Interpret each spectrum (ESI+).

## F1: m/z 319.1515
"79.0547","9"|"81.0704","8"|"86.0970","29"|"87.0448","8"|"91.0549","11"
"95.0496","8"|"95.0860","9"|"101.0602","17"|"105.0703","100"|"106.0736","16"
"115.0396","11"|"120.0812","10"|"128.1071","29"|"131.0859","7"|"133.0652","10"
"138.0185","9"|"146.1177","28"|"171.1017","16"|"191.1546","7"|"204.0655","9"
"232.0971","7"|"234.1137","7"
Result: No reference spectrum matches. No formula scored well. Fragments with one fitting formula: 146.1177 C7H16NO2+, 128.1071 C7H14NO+, 105.0703 C8H9+, 101.0602 C5H9O2+, 86.0970 C5H12N+. Often a marker: 86.0970 (leucine or isoleucine immonium); isomers are possible. Eluted at 650 s.

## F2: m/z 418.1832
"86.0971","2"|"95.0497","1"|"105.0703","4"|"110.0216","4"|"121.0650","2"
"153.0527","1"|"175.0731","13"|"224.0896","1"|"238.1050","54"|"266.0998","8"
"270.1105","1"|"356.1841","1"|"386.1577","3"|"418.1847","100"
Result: Likely formula C20H29NO7 ([M+Na]+, ion C20H29NNaO7+). Confidence 0.89. Eluted at 650 s.

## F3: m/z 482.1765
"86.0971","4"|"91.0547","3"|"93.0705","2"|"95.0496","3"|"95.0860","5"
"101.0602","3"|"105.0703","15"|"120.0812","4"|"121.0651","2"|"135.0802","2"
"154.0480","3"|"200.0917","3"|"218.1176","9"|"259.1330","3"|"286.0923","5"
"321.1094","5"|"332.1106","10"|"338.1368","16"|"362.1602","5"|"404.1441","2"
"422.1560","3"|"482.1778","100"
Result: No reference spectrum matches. Tentative formulas, best first: C21H28N3O10+ 0.35. Losses from the precursor: C2H4O2 to 422.1560. Fragments with one fitting formula: 120.0812 C8H10N+, 105.0703 C8H9+, 95.0860 C7H11+, 95.0496 C6H7O+, 86.0971 C5H12N+. Often a marker: 120.0812 (phenylalanine immonium), 86.0971 (leucine or isoleucine immonium); isomers are possible. Eluted at 650 s.

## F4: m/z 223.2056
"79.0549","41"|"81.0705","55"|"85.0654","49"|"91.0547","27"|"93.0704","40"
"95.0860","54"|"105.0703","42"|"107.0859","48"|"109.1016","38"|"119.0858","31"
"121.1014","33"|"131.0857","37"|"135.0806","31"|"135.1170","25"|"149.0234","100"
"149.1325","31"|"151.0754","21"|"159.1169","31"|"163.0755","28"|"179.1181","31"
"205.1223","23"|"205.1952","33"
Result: Peaks explained: 107.0859 C8H11+, 95.0860 C7H11+, 85.0654 C5H9O+, 81.0705 C6H9+. Likely formula C15H26O ([M+H]+, ion C15H27O+). Confidence 0.70. Eluted at 651 s.

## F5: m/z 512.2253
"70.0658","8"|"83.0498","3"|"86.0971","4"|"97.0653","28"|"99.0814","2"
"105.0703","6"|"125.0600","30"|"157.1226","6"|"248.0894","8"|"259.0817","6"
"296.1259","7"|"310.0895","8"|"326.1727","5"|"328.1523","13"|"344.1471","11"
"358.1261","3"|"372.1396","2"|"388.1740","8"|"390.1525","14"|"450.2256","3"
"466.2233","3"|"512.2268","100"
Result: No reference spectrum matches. Tentative formulas, best first: C21H39NO11P+ 0.47; C26H35NNaO8+ 0.24; C24H38N3O5S2+ 0.19. Fragments with one fitting formula: 157.1226 C9H17O2+, 125.0600 C7H9O2+, 105.0703 C8H9+, 97.0653 C6H9O+, 70.0658 C4H8N+. Often a marker: 70.0658 (proline immonium); isomers are possible. Eluted at 654 s.

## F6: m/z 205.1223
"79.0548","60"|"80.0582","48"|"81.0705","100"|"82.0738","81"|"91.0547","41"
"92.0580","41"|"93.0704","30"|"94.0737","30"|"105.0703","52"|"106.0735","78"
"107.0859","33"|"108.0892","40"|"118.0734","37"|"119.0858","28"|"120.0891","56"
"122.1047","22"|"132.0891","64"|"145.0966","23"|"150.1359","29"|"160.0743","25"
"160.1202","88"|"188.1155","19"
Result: Tentative composition C13H17O2+. Much of the strong signal is not assigned to this ion. Eluted at 655 s.

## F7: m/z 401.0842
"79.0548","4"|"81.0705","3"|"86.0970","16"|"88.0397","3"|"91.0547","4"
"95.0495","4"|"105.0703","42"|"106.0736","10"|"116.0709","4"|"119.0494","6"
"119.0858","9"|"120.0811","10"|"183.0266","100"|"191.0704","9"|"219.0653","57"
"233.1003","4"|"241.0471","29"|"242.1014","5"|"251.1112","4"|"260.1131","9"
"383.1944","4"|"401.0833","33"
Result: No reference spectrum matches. Tentative formulas, best first: C16H21N2O6S2+ 0.30. Fragments with one fitting formula: 120.0811 C8H10N+, 119.0858 C9H11+, 105.0703 C8H9+, 86.0970 C5H12N+. Often a marker: 86.0970 (leucine or isoleucine immonium); isomers are possible. Eluted at 656 s.

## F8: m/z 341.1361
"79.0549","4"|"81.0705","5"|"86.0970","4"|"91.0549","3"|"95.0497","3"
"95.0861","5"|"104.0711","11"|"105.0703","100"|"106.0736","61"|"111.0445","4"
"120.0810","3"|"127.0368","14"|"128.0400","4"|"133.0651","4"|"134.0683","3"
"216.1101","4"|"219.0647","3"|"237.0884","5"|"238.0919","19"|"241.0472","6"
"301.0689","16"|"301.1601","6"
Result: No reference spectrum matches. No formula scored well. Fragments with one fitting formula: 105.0703 C8H9+, 104.0711 C4H10NO2+. Eluted at 658 s.

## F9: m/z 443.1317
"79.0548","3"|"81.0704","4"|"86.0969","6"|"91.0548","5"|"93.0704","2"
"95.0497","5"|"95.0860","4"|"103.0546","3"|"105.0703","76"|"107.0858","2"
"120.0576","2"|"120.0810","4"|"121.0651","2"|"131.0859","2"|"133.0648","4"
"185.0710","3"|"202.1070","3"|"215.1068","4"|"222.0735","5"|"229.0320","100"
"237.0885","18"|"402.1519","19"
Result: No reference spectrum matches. No formula scored well. Fragments with one fitting formula: 105.0703 C8H9+, 86.0969 C5H12N+. Eluted at 659 s.

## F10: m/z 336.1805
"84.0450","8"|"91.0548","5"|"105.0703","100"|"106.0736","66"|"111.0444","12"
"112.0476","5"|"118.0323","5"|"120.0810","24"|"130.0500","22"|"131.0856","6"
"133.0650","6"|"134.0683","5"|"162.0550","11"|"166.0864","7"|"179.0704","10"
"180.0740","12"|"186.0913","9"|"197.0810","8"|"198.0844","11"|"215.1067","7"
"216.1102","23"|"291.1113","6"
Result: Tentative composition C18H26NO5+. Confidence 0.60. Eluted at 659 s.

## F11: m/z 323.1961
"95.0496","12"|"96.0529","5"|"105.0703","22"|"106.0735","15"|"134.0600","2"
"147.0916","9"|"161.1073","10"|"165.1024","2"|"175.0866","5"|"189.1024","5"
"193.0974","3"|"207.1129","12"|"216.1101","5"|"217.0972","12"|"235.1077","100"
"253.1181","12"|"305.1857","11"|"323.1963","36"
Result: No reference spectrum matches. Tentative formulas, best first: C17H27N2O4+ 0.85. The first would be C17H26N2O4 as [M+H]+. Losses from the precursor: H2O to 305.1857. Fragments with one fitting formula: 161.1073 C10H13N2+, 147.0916 C9H11N2+, 105.0703 C8H9+, 95.0496 C6H7O+. Eluted at 659 s.

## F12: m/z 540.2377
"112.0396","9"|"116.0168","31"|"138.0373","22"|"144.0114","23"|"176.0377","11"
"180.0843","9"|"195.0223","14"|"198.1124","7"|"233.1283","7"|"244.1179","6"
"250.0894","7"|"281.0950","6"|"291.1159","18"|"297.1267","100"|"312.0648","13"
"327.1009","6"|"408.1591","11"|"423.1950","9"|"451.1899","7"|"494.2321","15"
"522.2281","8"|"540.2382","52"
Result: Likely formula C25H37N3O8S ([M+H]+, ion C25H38N3O8S+). Class: Carboxylic acids and derivatives. Confidence 0.85. Eluted at 661 s.

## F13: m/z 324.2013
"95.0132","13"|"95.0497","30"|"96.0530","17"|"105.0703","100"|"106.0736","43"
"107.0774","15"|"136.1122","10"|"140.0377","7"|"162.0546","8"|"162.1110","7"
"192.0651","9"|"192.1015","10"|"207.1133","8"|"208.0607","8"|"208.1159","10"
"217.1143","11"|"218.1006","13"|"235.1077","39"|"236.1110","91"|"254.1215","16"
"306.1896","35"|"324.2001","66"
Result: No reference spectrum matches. No formula scored well. Fragments with one fitting formula: 105.0703 C8H9+, 95.0497 C6H7O+, 95.0132 C5H3O2+. Eluted at 662 s.

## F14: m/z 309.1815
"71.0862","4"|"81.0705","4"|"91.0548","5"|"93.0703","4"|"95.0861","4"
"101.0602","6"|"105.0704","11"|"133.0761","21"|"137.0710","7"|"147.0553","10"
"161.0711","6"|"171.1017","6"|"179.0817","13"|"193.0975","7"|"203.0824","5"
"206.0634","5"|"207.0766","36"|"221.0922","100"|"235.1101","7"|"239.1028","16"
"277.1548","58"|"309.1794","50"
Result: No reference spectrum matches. Tentative formulas, best first: C16H25N2O4+ 0.36. Losses from the precursor: CH4O to 277.1548. Fragments with one fitting formula: 171.1017 C9H15O3+, 137.0710 C7H9N2O+, 133.0761 C8H9N2+, 105.0704 C8H9+, 101.0602 C5H9O2+. Eluted at 663 s.

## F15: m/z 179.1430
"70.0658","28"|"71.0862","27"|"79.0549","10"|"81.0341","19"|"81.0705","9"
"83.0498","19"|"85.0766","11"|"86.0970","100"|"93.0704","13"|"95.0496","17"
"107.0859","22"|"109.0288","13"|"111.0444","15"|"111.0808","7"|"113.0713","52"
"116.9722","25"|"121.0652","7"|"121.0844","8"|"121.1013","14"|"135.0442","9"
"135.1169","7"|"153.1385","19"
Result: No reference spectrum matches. No formula scored well. Fragments with one fitting formula: 107.0859 C8H11+, 95.0496 C6H7O+, 83.0498 C5H7O+, 81.0341 C5H5O+, 71.0862 C5H11+. Eluted at 664 s.

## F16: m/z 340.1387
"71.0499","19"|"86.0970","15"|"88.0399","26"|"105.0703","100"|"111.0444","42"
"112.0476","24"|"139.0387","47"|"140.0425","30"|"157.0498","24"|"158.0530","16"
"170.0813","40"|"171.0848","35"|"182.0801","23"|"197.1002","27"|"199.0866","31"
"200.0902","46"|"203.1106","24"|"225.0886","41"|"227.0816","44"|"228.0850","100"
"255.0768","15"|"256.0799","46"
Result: Assigned ions: 170.0813 C8H12NO3+, 139.0387 C7H7O3+, 111.0444 C6H7O2+, 105.0703 C8H9+. Tentative composition C16H22NO7+. Eluted at 664 s.

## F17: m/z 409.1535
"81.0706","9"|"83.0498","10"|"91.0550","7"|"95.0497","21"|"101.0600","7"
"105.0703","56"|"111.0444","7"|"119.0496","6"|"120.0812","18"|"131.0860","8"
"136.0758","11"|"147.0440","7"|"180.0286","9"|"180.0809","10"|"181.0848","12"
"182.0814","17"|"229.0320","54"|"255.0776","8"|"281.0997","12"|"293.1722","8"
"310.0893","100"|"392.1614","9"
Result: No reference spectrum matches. No formula scored well. Fragments with one fitting formula: 136.0758 C8H10NO+, 120.0812 C8H10N+, 105.0703 C8H9+, 95.0497 C6H7O+, 83.0498 C5H7O+. Often a marker: 120.0812 (phenylalanine immonium); isomers are possible. Eluted at 666 s.

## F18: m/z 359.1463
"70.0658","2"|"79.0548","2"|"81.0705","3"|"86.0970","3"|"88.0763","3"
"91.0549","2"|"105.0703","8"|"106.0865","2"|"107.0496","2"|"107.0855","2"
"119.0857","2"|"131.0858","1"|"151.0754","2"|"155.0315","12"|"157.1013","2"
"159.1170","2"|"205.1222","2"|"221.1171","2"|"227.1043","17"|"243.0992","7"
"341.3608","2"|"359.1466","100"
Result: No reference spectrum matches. No formula scored well. Losses from the precursor: C5H8O4 to 227.1043. Fragments with one fitting formula: 105.0703 C8H9+, 88.0763 C4H10NO+, 86.0970 C5H12N+, 81.0705 C6H9+, 79.0548 C6H7+. Eluted at 667 s.

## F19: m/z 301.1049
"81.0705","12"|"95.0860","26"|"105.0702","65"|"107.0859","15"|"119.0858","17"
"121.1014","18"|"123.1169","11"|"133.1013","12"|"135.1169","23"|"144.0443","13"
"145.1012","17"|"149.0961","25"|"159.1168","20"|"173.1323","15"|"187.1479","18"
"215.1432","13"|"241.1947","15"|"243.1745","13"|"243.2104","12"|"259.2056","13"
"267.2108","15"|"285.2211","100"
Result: Tentative composition C15H18NaO5+. Confidence 0.82. Eluted at 668 s.

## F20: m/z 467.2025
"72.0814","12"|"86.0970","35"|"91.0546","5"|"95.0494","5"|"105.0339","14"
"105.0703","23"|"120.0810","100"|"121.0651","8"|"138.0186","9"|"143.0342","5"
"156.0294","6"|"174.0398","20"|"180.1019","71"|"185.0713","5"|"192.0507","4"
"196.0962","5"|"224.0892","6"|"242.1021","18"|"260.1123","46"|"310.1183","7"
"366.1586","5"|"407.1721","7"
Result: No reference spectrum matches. No formula scored well. Fragments with one fitting formula: 121.0651 C8H9O+, 120.0810 C8H10N+, 105.0703 C8H9+, 86.0970 C5H12N+, 72.0814 C4H10N+. Often a marker: 120.0810 (phenylalanine immonium), 86.0970 (leucine or isoleucine immonium); isomers are possible. Eluted at 669 s.

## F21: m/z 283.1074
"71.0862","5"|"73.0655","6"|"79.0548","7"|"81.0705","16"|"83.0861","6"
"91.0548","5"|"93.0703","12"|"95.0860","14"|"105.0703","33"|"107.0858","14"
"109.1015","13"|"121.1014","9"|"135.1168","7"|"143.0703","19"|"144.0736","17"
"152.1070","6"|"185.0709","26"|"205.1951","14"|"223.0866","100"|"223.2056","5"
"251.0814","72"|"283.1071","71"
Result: Tentative composition C16H15N2O3+. A better scan would help confirm this. Confidence 0.71. Eluted at 669 s.

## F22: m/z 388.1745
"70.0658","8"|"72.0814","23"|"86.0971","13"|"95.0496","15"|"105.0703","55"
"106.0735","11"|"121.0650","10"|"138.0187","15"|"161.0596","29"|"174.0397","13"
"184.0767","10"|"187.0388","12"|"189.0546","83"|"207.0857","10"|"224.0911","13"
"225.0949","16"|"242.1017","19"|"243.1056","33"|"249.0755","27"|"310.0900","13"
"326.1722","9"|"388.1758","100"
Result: Tentative composition C19H27NNaO6+. A better scan would help confirm this. Confidence 0.73. Eluted at 670 s.
Ranked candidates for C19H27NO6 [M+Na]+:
  Harzianic acid, CCCC=CC=CC(O)=C1C(=O)C(CC(O)(C(=O)O)C(C)C)N(C)C1=O 0.28
  not listed 0.72

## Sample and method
Source given for the study: Streptomyces
MS platform: Q Exactive
Study design: Streptomyces species, including clavulanic acid producers, were grown on solid media and extracted with methanol (M) or PBS. Extracts were compared by untargeted LC-MS/MS to link metabolites to biosynthetic gene clusters. Runs include overexpression and knockout strains versus wild type, several media, environmental samples, media controls and blanks.
Run details: genotype: wild type; extract: methanol
Project: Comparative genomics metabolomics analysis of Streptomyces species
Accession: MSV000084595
